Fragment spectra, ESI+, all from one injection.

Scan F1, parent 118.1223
[44.0494,10] (C2H6N+ loss of C4H10O)
[45.0342,4] (C2H5O+ loss of C4H11N)
[58.0657,72] (C3H8N+ loss of C3H8O)
[59.0734,100]
[72.0810,13] (C4H10N+ loss of C2H6O)
[72.9362,10]
[74.0962,3]
[76.9323,2]
[85.9376,2]
[100.1120,12] (C6H14N+ loss of H2O)
[118.1220,4] (precursor)
Result: Tentatively N,N-Diethylethanolamine, CCN(CC)CCO or a related isomer (C6H15NO, [M+H]+). Class: Organonitrogen compounds. Confidence 0.64. Observed at 483 s.
Chance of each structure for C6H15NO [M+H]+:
  N,N-Diethylethanolamine, CCN(CC)CCO, p=0.39
  something else, p=0.61

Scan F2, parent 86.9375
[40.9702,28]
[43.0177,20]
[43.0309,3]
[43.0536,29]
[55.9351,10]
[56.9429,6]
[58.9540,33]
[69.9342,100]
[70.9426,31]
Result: No confident match or formula. Observed at 403 s.

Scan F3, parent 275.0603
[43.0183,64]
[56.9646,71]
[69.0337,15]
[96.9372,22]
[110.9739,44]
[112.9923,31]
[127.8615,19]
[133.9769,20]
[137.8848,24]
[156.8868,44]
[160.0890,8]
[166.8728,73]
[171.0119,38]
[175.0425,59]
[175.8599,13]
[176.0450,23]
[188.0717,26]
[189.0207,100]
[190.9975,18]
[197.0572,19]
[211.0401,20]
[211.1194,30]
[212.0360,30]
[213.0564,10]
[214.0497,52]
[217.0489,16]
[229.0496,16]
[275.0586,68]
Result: Low-mass fragments fit 69.0337 C4H5O+, 43.0183 C2H3O+. Observed at 463 s.

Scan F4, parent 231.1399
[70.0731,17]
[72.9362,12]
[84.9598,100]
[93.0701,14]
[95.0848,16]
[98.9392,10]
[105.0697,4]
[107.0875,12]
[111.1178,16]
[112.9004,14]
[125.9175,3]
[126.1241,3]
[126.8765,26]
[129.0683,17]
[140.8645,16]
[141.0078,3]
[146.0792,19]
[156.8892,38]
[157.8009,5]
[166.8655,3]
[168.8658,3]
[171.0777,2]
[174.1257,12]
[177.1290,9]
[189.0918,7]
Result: Low-mass fragments fit 95.0848 C7H11+, 93.0701 C7H9+. Observed at 485 s.

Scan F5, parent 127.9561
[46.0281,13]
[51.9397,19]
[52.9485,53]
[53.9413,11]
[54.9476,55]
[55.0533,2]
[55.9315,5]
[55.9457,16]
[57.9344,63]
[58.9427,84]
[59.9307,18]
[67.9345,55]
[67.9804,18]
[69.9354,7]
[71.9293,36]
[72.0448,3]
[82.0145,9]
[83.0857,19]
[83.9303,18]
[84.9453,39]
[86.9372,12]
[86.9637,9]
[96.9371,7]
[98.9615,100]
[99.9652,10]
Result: Reads as inorganic or metal-containing ion. Confidence 0.80. Observed at 385 s.

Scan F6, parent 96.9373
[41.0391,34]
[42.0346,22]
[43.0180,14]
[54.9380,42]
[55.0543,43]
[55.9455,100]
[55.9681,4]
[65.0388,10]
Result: Not annotated. Observed at 478 s.

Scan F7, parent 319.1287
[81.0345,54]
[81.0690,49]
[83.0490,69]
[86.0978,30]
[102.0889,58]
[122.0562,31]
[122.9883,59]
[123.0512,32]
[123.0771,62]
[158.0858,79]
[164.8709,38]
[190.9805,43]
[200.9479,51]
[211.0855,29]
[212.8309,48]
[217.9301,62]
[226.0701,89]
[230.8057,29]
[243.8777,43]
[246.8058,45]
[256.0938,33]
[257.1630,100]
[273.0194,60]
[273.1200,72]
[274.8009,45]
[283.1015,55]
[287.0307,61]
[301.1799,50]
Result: Tentative composition C16H19N2O5+. This scan alone may not settle the call. Much of the strong signal is not assigned to this ion. Observed at 401 s.

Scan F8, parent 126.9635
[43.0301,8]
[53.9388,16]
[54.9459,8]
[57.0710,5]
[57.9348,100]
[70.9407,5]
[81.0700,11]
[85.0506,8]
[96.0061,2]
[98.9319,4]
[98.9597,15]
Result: Reads as inorganic or metal-containing ion. Confidence 0.80. Observed at 388 s.

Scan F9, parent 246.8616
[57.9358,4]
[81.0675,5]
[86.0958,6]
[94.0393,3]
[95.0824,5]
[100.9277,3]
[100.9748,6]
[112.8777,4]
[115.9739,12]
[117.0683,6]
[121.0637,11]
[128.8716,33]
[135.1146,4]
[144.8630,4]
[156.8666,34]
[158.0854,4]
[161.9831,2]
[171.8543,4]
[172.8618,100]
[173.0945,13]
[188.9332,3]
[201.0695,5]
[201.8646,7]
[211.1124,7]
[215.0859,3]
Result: Reads as inorganic or metal-containing ion. Confidence 0.80. Observed at 468 s.

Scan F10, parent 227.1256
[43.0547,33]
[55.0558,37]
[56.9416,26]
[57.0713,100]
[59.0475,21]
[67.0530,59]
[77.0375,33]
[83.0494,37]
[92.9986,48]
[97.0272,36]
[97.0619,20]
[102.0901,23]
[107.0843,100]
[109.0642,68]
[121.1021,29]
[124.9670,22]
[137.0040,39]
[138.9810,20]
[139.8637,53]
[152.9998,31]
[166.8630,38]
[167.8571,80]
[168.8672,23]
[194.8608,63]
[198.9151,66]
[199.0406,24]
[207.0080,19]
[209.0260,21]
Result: Low-mass fragments fit 43.0547 C3H7+. Observed at 424 s.

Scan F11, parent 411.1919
[64.9776,6]
[102.0547,19] (C4H8NO2+)
[107.0817,6] (C3H11N2O2+)
[109.0646,12] (C7H9O+)
[111.0265,5]
[115.9615,9]
[119.0827,14]
[123.1154,23] (C9H15+)
[125.0940,13]
[135.1144,17]
[139.0735,11] (C8H11O2+)
[178.0814,14]
[183.0587,7]
[189.1250,10] (C13H17O+)
[191.1793,12]
[206.1168,100] (C12H16NO2+)
[235.0609,6]
[235.1296,34]
[290.1111,17] (C16H18O5+•)
[290.9840,9]
[314.1487,19] (C19H22O4+•)
[320.7871,6]
[335.1790,10]
[337.2458,6]
[337.7177,7]
[364.9043,9]
[378.7545,6]
[393.2030,10]
Result: Likely Quinaprilat, CC(NC(CCc1ccccc1)C(=O)O)C(=O)N1Cc2ccccc2CC1C(=O)O or a close isomer (C23H26N2O5, [M+H]+). Class: Carboxylic acids and derivatives. Confidence 0.77. Observed at 450 s.
Chance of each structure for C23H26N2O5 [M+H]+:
  Quinaprilat, CC(NC(CCc1ccccc1)C(=O)O)C(=O)N1Cc2ccccc2CC1C(=O)O, p=0.77
  CC(NC(CCc1ccccc1)C(=O)O)C(=O)N1CCc2ccccc2C1C(=O)O, p=0.06
  CC(NC(CCc1ccccc1)C(=O)O)C(=O)C1NC(C(=O)O)Cc2ccccc21, p=0.05
  something else, p=0.12

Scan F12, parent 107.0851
[55.0183,11]
[59.0057,7]
[62.9834,7]
[65.0387,20] (C5H5+ loss of C3H6)
[67.0549,6] (C5H7+ loss of C3H4)
[71.9303,20]
[77.0388,100] (C6H5+ loss of C2H6)
[77.1042,2]
[79.0525,11]
[80.0474,8]
[81.0511,8]
[88.9300,4]
[89.0371,10]
[91.0538,40] (C7H7+ loss of CH4)
[105.0678,7]
Result: Tentative composition C8H11+. Possibly formed in the source. Confidence 0.70. Observed at 400 s.

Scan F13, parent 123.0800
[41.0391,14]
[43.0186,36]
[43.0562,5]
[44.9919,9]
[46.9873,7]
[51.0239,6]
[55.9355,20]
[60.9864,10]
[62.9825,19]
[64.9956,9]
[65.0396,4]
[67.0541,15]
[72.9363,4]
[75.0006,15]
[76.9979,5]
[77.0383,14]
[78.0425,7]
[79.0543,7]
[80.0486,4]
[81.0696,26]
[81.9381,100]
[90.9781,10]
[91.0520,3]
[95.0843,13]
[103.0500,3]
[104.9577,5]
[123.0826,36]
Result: Tentative composition C8H11O+. The call may need more than this one scan. Much of the strong signal is not assigned to this ion. Observed at 432 s.

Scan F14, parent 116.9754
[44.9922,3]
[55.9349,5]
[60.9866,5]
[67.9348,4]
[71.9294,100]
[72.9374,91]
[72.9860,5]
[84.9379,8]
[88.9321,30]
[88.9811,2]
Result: Reads as inorganic or metal-containing ion. Confidence 0.80. Observed at 394 s.

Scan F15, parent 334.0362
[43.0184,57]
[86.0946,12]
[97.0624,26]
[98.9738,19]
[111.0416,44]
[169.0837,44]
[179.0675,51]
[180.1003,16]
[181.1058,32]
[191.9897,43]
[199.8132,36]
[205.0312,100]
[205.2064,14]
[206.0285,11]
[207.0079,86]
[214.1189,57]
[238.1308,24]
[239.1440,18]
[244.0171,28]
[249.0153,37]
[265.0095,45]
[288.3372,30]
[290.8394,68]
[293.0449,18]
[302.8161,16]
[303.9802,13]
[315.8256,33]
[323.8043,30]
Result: Low-mass fragments fit 43.0184 C2H3O+. Observed at 392 s.

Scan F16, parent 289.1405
[81.0696,21] (C6H9+)
[82.9454,32]
[90.9736,21]
[109.0984,14]
[115.9633,33]
[119.0860,55] (C9H11+ loss of C6H11NaO4)
[121.0627,35] (C6H10NaO+ loss of C9H12O3)
[151.0730,45] (C7H12NaO2+ loss of C8H10O2)
[158.8643,19]
[158.9609,15]
[163.0711,21] (C8H12NaO2+ loss of C7H10O2)
[164.8702,24]
[165.0532,19] (C9H9O3+ loss of C6H13NaO)
[166.8756,31]
[171.1163,14] (C13H15+ loss of C2H7NaO4)
[173.8603,19]
[182.8647,22]
[185.1331,17]
[189.0682,19]
[193.1207,21] (C12H17O2+ loss of C3H5NaO2)
[200.8589,14]
[227.1376,16] (C14H20NaO+ loss of CH2O3)
[229.1550,13]
[241.9999,14]
[257.1147,100] (C14H18NaO3+ loss of CH4O)
[271.1173,31]
[271.1646,20]
[272.1113,33]
Result: Tentative composition C15H22NaO4+. Confidence 0.60. Observed at 516 s.

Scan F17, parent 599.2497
[101.0214,4]
[258.1084,8]
[270.1082,4]
[270.1342,4]
[273.1214,11] (C15H17N2O3+)
[275.1347,5]
[287.1377,5] (C16H19N2O3+)
[297.1209,5] (C17H17N2O3+)
[299.1383,48] (C17H19N2O3+)
[300.1407,6]
[313.1184,10]
[315.1305,7]
[327.1357,18] (C23H19O2+)
[357.1420,5] (C19H21N2O5+)
[376.9706,4]
[404.1942,6] (C24H26N3O3+ loss of C9H9NO4)
[422.2861,9]
[438.1576,4] (C30H20N3O+ loss of C3H15NO6)
[464.0853,7]
[498.2217,10]
[499.2326,15] (C29H31N4O4+ loss of C4H4O3)
[499.7401,5]
[511.2420,4]
[550.0159,3]
[553.0443,4]
[581.2380,13] (C33H33N4O6+ loss of H2O)
[582.2596,4]
[599.2496,100] (precursor)
Result: Tentative composition C33H35N4O7+. Class: Tetrapyrroles and derivatives. Confidence 0.87. Observed at 496 s.

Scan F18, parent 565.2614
[81.0695,14] (C6H9+)
[114.9607,6]
[123.0783,13] (C6H12NaO+)
[133.0835,6]
[136.1189,15]
[150.0061,6]
[151.0602,4] (C5H11O5+)
[157.0502,10]
[162.9987,19] (C6H4NaO4+)
[179.0507,22]
[199.0246,24]
[217.0285,5]
[218.0740,7]
[228.1264,6]
[365.8098,4]
[389.2280,100] (C21H34NaO5+ loss of C6H8O6)
[390.2330,19]
[419.0284,6]
[423.1959,5]
[450.8387,10]
[470.2013,5]
[488.2966,9]
[500.7525,12]
[514.7545,5]
[533.0780,6]
[534.7885,4]
[547.2376,4]
[565.2618,46] (precursor)
Result: Tentative composition C27H42NaO11+. Confidence 0.82. Observed at 476 s.

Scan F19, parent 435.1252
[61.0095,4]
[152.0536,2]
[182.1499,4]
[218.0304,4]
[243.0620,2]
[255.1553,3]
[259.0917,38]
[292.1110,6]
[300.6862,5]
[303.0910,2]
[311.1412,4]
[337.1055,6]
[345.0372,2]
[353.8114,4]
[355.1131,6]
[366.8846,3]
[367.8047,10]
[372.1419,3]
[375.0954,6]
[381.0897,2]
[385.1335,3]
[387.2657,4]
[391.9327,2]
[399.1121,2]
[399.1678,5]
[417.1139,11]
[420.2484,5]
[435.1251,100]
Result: Tentative composition C19H24NaO10+. This ion alone may not settle the call. Observed at 401 s.

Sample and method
Sample origin: Homo sapiens
Instrument: 6545 Q-TOF LC/MS
Study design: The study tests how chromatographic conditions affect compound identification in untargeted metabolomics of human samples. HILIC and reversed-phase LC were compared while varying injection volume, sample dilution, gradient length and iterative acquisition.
Method: reversed-phase LC
Dose: 5 uL injection
Title: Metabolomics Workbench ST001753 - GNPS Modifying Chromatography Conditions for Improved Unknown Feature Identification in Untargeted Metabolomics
